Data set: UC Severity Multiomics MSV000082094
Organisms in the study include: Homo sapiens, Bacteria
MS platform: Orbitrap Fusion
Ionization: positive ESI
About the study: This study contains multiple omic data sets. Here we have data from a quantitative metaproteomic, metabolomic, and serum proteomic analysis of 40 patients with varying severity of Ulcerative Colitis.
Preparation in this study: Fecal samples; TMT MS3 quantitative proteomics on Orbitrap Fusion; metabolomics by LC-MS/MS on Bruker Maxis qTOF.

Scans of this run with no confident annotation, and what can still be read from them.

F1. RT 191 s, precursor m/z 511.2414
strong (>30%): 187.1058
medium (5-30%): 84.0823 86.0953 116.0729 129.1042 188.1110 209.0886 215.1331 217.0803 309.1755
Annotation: By mass alone: 86.0953 C5H12N+.

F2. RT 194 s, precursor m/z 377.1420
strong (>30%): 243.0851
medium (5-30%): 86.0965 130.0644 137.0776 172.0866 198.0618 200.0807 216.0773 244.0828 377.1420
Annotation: [M+H]+ of C17H20N4O6; best candidate, uncertain: Riboflavin, Cc1cc2nc3c(=O)[nH]c(=O)nc-3n(CC(O)C(O)C(O)CO)c2cc1C. (p = 0.68).
Ranked candidates for C17H20N4O6 [M+H]+: 68% Riboflavin, Cc1cc2nc3c(=O)[nH]c(=O)nc-3n(CC(O)C(O)C(O)CO)c2cc1C; 11% Cc1cc2nc(-c3nnco3)c(=O)n(CC(O)C(O)C(O)CO)c2cc1C; 5% Cc1cc2nc3[nH]c(=O)n(CC(O)C(O)C(O)CO)c(=O)c3nc2cc1C; 4% Cc1cccc2c1nc1c(=O)n(C)c(=O)nc-1n2CC(O)C(O)C(O)CO; 12% none of these
Annotated peaks: m/z 86.0965 C5H12N+; m/z 130.0644 C9H8N+; m/z 172.0866 C10H10N3+; m/z 200.0807 C11H10N3O+ (C6H11NO5 lost); m/z 377.1420 C17H21N4O6+ precursor

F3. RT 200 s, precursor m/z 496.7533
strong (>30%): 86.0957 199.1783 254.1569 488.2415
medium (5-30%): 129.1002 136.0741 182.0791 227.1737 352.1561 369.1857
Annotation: By mass alone: 86.0957 C5H12N+. Often a marker: 86.0957 (leucine or isoleucine immonium); isomers are possible.

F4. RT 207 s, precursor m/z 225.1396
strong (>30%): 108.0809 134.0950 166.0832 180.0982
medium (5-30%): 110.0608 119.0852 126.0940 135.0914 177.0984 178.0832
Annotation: By mass alone: 119.0852 C9H11+.

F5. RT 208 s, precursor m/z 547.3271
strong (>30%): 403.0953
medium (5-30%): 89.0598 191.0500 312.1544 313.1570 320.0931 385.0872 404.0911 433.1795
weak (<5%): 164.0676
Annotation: Ion formula probably C24H51O13+. This ion alone may not settle the call. Some main peaks are unassigned, so the spectrum may be mixed.

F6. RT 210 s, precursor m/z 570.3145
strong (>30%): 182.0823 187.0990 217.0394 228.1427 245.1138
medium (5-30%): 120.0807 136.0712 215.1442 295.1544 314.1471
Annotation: By mass alone: 120.0807 C8H10N+. Often a marker: 120.0807 (phenylalanine immonium); isomers are possible.

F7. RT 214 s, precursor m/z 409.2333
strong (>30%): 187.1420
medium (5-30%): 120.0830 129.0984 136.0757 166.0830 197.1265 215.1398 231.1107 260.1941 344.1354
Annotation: Not annotated.

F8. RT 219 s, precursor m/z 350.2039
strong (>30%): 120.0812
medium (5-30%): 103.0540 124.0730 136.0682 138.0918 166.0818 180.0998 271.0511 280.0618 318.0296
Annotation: Ion C18H28N3O4+, likely [M+H]+ of C18H27N3O4; structure open. A better scan would help confirm this. (p = 0.82).
Ranked candidates for C18H27N3O4 [M+H]+: 19% Phe-Ala-Ile, CCC(C)C(NC(=O)C(C)NC(=O)C(N)Cc1ccccc1)C(=O)O; 5% Ala-Phe-Ile, CCC(C)C(NC(=O)C(Cc1ccccc1)NC(=O)C(C)N)C(=O)O; 3% Ala-Phe-Leu, CC(C)CC(NC(=O)C(Cc1ccccc1)NC(=O)C(C)N)C(=O)O; 3% Phe-Ala-Leu, CC(C)CC(NC(=O)C(C)NC(=O)C(N)Cc1ccccc1)C(=O)O; 3% Phe-Ile-Ala, CCC(C)C(NC(=O)C(N)Cc1ccccc1)C(=O)NC(C)C(=O)O; 67% none of these
Annotated peaks: m/z 103.0540 C8H7+; m/z 120.0812 C8H10N+; m/z 138.0918 C8H12NO+; m/z 166.0818 C4H12N3O4+ (C14H16 lost); m/z 180.0998 C10H14NO2+ (C8H14N2O2 lost)

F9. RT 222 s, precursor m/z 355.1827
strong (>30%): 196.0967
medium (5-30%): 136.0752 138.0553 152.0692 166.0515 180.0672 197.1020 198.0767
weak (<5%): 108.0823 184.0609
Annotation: Candidate ion formulas, none certain: C17H27N2O6+ (89% of fragment height).

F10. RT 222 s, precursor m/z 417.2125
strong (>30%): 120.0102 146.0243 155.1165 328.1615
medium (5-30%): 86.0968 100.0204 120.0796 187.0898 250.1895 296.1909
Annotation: By mass alone: 86.0968 C5H12N+. Often a marker: 86.0968 (leucine or isoleucine immonium); isomers are possible.

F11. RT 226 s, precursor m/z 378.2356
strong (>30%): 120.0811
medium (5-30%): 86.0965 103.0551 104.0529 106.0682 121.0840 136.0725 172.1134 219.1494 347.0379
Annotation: Ion C20H32N3O4+, likely [M+H]+ of C20H31N3O4; structure open. (p = 0.79).
Ranked candidates for C20H31N3O4 [M+H]+: 20% Phe-Val-Ile, CCC(C)C(NC(=O)C(NC(=O)C(N)Cc1ccccc1)C(C)C)C(=O)O; 12% Phe-Ile-Val, CCC(C)C(NC(=O)C(N)Cc1ccccc1)C(=O)NC(C(=O)O)C(C)C; 7% Phe-Leu-Val, CC(C)CC(NC(=O)C(N)Cc1ccccc1)C(=O)NC(C(=O)O)C(C)C; 5% Leu-Phe-Val, CC(C)CC(N)C(=O)NC(Cc1ccccc1)C(=O)NC(C(=O)O)C(C)C; 56% none of these
Annotated peaks: m/z 86.0965 C5H12N+; m/z 103.0551 C8H7+; m/z 120.0811 C8H10N+; m/z 219.1494 C13H19N2O+ (C7H13NO3 lost)

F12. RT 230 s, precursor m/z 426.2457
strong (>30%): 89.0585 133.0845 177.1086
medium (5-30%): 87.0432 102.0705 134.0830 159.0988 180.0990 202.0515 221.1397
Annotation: By mass alone: 89.0585 C4H9O2+, 87.0432 C4H7O2+. Often a marker: 89.0585 (polyethylene glycol unit); isomers are possible.

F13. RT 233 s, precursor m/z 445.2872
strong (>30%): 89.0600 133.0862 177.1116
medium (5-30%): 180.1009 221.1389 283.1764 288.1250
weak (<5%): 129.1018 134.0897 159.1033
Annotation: Candidate ion formulas, none certain: C22H41N2O7+ (82% of fragment height). By mass alone: 89.0600 C4H9O2+. Often a marker: 89.0600 (polyethylene glycol unit); isomers are possible.

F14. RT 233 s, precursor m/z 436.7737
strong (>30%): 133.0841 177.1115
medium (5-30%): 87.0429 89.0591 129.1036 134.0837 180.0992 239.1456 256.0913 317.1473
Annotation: By mass alone: 89.0591 C4H9O2+, 87.0429 C4H7O2+. Often a marker: 89.0591 (polyethylene glycol unit); isomers are possible.

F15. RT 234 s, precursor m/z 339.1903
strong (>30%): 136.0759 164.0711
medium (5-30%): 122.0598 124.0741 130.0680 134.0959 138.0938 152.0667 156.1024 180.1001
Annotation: By mass alone: 156.1024 C8H14NO2+, 134.0959 C9H12N+.
